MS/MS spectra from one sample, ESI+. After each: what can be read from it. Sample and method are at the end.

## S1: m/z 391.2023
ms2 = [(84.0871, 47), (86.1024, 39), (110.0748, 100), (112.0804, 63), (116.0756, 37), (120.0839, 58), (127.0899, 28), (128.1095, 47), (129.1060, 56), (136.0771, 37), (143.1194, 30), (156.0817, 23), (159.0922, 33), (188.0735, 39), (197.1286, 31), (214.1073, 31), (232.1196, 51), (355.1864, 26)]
Small ions: 156.0817 C11H10N+. No formula scored well. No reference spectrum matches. RT = 3.2 min

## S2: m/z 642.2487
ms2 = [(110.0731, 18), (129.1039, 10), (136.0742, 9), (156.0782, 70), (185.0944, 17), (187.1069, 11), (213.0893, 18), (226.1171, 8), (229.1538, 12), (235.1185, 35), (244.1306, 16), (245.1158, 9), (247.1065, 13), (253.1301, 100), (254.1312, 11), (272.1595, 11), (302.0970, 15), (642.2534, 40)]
Best ion formula, uncertain: C29H36N7O10+. Confidence 0.54. RT = 2.7 min.
Candidates for C29H35N7O10 [M+H]+, with the chance of each: O=C(O)CC(NC(=O)C1CCC(=O)N1)C(=O)NC(Cc1ccc(O)cc1)C(=O)N1CCCC1C(=O)NC(Cc1cnc[nH]1)C(=O)O (in silico) (0.10) | not listed (0.90)
Assigned peaks: 185.0944 C11H11N3+• | 213.0893 C10H9N6+ | 642.2534 C29H36N7O10+ precursor

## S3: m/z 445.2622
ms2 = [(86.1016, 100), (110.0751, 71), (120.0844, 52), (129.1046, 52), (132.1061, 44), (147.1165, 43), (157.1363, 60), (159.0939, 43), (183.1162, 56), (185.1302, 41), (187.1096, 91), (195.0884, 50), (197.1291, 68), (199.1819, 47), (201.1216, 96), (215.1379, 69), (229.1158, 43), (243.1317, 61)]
Best ion formula, uncertain: C20H37N4O7+. This scan alone may not settle the call. RT = 3.3 min

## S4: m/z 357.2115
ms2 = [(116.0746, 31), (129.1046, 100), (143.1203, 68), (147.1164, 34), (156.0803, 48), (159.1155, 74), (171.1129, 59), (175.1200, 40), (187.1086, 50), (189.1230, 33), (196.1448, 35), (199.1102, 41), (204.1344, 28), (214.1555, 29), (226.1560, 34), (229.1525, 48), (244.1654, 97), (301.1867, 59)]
Best ion formula, uncertain: C16H29N4O5+. The call may need more than this one scan. Confidence 0.64. RT = 2.8 min.
Assigned peaks: 147.1164 C11H15+ | 156.0803 C11H10N+ | 171.1129 C8H15N2O2+ | 175.1200 C6H15N4O2+ | 187.1086 C8H15N2O3+ | 189.1230 C8H17N2O3+ | 196.1448 C10H18N3O+ | 204.1344 C8H18N3O3+ | 214.1555 C10H20N3O2+ | 226.1560 C11H20N3O2+ | 244.1654 C11H22N3O3+ | 301.1867 C13H25N4O4+

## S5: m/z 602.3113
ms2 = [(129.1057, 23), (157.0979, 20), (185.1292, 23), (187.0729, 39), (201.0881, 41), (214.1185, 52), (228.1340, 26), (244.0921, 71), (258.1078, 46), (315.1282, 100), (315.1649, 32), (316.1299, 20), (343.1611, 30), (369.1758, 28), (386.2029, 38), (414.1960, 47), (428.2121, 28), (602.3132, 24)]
C25H44N7O10+; most likely C25H43N7O10 as [M+H]+. No structure assigned. Confidence 0.89. RT = 2.8 min.
Assigned peaks: 157.0979 C7H13N2O2+ | 185.1292 C9H17N2O2+ | 214.1185 C9H16N3O3+ | 228.1340 C10H18N3O3+ | 244.0921 C9H14N3O5+ | 258.1078 C10H16N3O5+ | 602.3132 C25H44N7O10+ precursor

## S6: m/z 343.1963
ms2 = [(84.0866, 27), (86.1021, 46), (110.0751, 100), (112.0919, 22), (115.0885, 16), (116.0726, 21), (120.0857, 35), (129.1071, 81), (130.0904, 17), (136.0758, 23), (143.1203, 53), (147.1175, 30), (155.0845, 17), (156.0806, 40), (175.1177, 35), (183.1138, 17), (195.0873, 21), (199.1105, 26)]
Best ion formula, uncertain: C15H27N4O5+. The call may need more than this one scan. Some main peaks are unassigned, so the spectrum may be mixed. RT = 2.7 min

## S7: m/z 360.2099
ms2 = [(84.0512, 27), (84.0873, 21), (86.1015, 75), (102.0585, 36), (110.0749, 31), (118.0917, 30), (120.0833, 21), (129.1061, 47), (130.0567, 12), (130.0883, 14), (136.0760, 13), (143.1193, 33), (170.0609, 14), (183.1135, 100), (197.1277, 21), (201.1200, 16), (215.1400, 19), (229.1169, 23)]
Best ion formula, uncertain: C16H30N3O6+. This scan alone may not settle the call. Some main peaks are unassigned, so the spectrum may be mixed. RT = 3.1 min

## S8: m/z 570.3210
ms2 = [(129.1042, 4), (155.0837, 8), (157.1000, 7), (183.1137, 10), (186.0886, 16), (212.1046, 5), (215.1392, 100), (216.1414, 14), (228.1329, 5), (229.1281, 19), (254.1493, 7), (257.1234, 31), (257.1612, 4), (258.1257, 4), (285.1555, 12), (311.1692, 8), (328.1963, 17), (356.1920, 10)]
C25H44N7O8+; most likely C25H43N7O8 as [M+H]+. No structure assigned. Likely class: Polypeptides. Confidence 0.74. RT = 2.9 min.
Assigned peaks: 183.1137 C9H15N2O2+ | 215.1392 C10H19N2O3+ | 254.1493 C12H20N3O3+

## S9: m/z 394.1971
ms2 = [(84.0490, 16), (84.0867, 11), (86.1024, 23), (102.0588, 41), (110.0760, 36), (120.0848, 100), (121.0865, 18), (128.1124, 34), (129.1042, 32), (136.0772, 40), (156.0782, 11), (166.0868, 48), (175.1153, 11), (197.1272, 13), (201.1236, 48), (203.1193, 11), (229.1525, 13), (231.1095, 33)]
Best ion formula, uncertain: C19H28N3O6+. Some main peaks are unassigned, so the spectrum may be mixed. RT = 3.3 min

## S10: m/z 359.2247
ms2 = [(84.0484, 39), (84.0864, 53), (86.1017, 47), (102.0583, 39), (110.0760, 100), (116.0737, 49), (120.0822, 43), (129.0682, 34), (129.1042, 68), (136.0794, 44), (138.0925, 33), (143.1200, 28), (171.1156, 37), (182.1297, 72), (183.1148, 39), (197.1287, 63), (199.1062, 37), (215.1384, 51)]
Best ion formula, uncertain: C16H31N4O5+. This scan alone may not settle the call. Some main peaks are unassigned, so the spectrum may be mixed. RT = 2.8 min

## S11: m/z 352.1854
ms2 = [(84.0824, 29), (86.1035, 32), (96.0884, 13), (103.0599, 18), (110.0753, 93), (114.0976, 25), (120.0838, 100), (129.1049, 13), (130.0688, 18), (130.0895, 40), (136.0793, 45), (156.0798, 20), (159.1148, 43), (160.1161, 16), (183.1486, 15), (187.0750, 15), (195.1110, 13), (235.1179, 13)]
Best ion formula, uncertain: C17H26N3O5+. Some main peaks are unassigned, so the spectrum may be mixed. RT = 3.2 min

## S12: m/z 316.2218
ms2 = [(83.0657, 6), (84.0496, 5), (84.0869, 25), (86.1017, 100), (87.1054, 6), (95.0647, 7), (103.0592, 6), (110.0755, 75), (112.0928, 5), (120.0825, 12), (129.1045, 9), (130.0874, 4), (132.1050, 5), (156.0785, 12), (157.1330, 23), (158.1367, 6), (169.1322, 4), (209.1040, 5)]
Best ion formula, uncertain: C15H30N3O4+. This scan alone may not settle the call. Some main peaks are unassigned, so the spectrum may be mixed. RT = 3.3 min

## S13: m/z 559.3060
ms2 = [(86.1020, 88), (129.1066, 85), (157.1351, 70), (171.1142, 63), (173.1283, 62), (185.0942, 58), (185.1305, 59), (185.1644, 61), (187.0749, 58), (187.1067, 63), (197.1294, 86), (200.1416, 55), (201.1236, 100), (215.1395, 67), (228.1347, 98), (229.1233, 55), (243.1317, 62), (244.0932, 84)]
Best ion formula, uncertain: C24H43N6O9+. This scan alone may not settle the call. Confidence 0.68. RT = 3.2 min.
Assigned peaks: 171.1142 C8H15N2O2+ | 173.1283 C8H17N2O2+ | 185.0942 C11H11N3+• | 185.1644 C10H21N2O+ | 187.0749 C12H11O2+ | 197.1294 C10H17N2O2+ | 201.1236 C9H17N2O3+ | 215.1395 C10H19N2O3+ | 228.1347 C10H18N3O3+ | 229.1233 C15H17O2+ | 243.1317 C6H19N4O6+ | 244.0932 C9H14N3O5+

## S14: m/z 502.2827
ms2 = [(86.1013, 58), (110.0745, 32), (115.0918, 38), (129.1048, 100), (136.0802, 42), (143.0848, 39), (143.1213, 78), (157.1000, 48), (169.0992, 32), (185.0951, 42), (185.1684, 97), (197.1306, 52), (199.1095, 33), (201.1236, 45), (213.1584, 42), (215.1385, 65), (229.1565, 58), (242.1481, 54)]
Best ion formula, uncertain: C22H40N5O8+. The call may need more than this one scan. RT = 2.9 min

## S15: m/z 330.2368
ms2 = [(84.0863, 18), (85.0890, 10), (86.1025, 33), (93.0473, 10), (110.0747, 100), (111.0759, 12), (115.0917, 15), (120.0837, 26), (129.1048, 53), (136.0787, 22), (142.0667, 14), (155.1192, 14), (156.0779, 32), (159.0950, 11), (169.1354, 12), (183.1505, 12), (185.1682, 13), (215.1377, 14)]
Best ion formula, uncertain: C16H32N3O4+. The call may need more than this one scan. Some main peaks are unassigned, so the spectrum may be mixed. RT = 3.1 min

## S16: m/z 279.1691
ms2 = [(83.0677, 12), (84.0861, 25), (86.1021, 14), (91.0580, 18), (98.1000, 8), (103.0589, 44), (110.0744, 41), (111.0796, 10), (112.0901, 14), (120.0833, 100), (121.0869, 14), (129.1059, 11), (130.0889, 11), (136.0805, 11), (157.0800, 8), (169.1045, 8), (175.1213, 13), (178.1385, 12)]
Ion formula C15H23N2O3+; adduct and structure open. Some main peaks are unassigned, so the spectrum may be mixed. RT = 3.2 min

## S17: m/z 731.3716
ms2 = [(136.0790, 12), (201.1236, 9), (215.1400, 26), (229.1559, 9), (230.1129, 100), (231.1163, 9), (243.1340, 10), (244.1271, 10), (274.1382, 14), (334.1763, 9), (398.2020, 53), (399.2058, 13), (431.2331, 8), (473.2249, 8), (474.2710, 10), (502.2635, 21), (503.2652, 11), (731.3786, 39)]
Best ion formula, uncertain: C34H51N8O10+. Confidence 0.65. RT = 3.1 min.
Assigned peaks: 201.1236 C9H17N2O3+ | 215.1400 C10H19N2O3+ | 229.1559 C11H21N2O3+ | 230.1129 C9H16N3O4+ | 244.1271 C5H18N5O6+ | 731.3786 C34H51N8O10+ precursor

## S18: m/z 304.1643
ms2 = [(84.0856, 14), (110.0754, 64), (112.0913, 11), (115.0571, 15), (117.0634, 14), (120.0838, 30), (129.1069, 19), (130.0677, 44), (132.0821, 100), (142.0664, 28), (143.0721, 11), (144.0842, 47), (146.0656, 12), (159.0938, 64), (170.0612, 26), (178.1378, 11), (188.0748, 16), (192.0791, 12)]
Tentatively Val-trp, CC(C)C(N)C(=O)NC(Cc1c[nH]c2ccccc12)C(=O)O or a related isomer (C16H21N3O3, [M+H]+). Some main peaks are unassigned, so the spectrum may be mixed. RT = 3.1 min

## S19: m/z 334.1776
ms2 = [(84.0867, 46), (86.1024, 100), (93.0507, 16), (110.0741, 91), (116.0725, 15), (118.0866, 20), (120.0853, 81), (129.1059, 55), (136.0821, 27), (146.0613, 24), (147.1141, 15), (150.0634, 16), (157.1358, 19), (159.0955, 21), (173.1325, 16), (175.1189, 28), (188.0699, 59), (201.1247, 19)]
Best ion formula, uncertain: C14H28N3O4S+. This scan alone may not settle the call. RT = 3.0 min

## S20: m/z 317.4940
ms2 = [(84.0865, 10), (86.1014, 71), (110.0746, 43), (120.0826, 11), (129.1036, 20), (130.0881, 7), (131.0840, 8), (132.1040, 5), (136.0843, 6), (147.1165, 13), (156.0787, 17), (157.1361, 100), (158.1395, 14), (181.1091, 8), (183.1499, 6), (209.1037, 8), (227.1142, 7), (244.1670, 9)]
No formula scored well. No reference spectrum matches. RT = 3.3 min

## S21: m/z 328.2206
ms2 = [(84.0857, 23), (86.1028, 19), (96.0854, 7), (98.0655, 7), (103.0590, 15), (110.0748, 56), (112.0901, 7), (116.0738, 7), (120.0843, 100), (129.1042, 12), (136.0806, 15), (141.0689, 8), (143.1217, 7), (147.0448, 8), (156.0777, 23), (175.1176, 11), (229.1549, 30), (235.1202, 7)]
Best ion formula, uncertain: C16H30N3O4+. This scan alone may not settle the call. Some main peaks are unassigned, so the spectrum may be mixed. RT = 3.0 min

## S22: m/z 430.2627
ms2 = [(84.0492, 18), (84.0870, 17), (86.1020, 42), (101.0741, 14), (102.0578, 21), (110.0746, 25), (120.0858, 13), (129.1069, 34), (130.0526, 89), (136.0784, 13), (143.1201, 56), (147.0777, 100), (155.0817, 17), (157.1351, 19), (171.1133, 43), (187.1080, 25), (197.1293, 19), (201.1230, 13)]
C19H36N5O6+; most likely C19H35N5O6 as [M+H]+. No structure assigned. This scan alone may not settle the call. Confidence 0.83. RT = 2.6 min.
Assigned peaks: 130.0526 C8H6N2+• | 147.0777 C5H11N2O3+ | 155.0817 C7H11N2O2+ | 171.1133 C8H15N2O2+ | 187.1080 C8H15N2O3+ | 197.1293 C10H17N2O2+ | 201.1230 C9H17N2O3+

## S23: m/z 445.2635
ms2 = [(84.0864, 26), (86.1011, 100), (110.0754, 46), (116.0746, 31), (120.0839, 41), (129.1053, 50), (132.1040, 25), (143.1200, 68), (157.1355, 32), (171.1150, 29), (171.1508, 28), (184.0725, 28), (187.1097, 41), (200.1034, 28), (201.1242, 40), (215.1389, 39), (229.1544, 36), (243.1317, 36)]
Best ion formula, uncertain: C20H37N4O7+. This scan alone may not settle the call. RT = 3.3 min

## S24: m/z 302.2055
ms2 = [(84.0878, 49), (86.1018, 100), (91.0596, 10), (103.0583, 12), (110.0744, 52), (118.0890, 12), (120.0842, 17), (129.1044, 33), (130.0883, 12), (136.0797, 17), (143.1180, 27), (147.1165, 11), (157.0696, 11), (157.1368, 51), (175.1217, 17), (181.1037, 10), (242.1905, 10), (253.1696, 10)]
No formula scored well. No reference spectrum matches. RT = 2.9 min

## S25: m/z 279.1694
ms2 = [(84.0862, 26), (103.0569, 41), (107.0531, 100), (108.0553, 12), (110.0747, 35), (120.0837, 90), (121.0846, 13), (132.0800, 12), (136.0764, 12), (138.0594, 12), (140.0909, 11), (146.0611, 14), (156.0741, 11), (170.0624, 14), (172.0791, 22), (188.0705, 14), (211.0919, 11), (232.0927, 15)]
Best ion formula, uncertain: C15H23N2O3+. Some main peaks are unassigned, so the spectrum may be mixed. RT = 3.3 min

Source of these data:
Species: Mus musculus
Acquired on: maXis 4G
This injection: treatment: taurocholic acid gavage; extract: methanol-water (7:3); material: duodenum
Title: Bile acids gavage experiment
Tags: bile acids, mice
